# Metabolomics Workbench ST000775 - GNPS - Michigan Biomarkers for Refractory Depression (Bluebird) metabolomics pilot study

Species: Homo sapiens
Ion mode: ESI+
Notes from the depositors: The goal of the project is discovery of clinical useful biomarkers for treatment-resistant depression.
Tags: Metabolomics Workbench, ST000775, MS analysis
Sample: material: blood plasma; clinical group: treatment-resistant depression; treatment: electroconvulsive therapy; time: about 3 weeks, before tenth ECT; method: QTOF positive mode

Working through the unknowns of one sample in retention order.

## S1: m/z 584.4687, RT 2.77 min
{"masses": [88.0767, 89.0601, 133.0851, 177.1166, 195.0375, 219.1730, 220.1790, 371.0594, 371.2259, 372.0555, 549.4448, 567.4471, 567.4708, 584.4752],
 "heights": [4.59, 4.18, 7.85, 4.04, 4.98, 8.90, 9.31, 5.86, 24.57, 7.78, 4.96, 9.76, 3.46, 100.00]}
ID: Mass differences fit NH3 to 567.4471. By mass alone: 89.0601 C4H9O2+, 88.0767 C4H10NO+.

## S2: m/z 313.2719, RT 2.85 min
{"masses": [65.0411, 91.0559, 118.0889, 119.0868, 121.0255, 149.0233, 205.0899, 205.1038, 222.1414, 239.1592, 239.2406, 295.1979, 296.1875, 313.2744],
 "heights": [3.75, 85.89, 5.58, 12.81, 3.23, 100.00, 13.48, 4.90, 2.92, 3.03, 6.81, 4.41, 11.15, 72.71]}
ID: Tentative composition C19H37O3+. Another ion of the same compound would help confirm this.

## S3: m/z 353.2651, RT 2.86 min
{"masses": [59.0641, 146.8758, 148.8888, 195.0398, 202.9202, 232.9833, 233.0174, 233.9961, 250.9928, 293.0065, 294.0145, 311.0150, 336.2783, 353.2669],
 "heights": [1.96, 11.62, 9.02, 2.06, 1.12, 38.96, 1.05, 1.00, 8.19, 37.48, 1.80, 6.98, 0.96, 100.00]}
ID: The ion is C19H38NaO4+. Another ion of the same compound would help confirm this.

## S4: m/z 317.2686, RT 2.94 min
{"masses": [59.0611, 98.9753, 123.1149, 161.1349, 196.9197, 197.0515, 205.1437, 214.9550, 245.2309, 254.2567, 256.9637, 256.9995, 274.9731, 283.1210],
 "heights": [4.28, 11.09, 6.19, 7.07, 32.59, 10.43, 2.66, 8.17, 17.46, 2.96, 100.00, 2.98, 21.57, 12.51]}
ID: C18H37O4+; most likely C18H36O4 as [M+H]+. No structure assigned. Some main peaks are unassigned, so the spectrum may be mixed.

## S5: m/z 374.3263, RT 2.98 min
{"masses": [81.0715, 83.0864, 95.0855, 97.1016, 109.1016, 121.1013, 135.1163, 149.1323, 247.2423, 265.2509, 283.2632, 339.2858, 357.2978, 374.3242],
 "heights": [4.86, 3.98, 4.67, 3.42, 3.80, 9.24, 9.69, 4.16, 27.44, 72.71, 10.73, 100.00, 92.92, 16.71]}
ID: The ion is C21H44NO4+. Another ion of the same compound would help confirm this.

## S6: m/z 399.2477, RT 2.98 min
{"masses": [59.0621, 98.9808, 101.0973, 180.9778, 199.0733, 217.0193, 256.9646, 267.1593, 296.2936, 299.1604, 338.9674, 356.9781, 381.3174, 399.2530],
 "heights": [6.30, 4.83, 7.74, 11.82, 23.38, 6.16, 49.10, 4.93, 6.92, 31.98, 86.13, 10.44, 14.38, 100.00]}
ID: Tentative composition C18H40O7P+.

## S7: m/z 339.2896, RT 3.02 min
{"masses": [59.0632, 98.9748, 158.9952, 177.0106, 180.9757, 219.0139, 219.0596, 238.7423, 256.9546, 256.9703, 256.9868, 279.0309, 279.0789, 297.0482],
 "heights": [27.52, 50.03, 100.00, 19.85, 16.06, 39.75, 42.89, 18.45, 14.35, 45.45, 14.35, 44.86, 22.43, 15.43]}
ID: Tentative composition C21H39O3+. Another ion of the same compound would help confirm this. Some main peaks are unassigned, so the spectrum may be mixed.

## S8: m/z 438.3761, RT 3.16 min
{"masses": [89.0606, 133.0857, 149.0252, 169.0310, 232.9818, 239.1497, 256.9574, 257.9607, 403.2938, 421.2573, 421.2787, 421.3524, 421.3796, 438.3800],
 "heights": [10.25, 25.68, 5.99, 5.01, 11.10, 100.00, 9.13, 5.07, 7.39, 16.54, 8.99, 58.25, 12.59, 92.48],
 "annotation": ["", "", "", "", "", "C10H23O6+", "", "", "", "", "", "C23H49O6+ (loss of NH3)", "", "precursor"]}
ID: C23H52NO6+; most likely C23H48O6 as [M+NH4]+. No structure assigned. A better scan would help confirm this.
Candidates for C23H48O6 [M+NH4]+, with the chance of each: 2-[2-[2-[2-(2-tridecoxyethoxy)ethoxy]ethoxy]ethoxy]ethanol, CCCCCCCCCCCCCOCCOCCOCCOCCOCCO, p=0.31; other, p=0.69
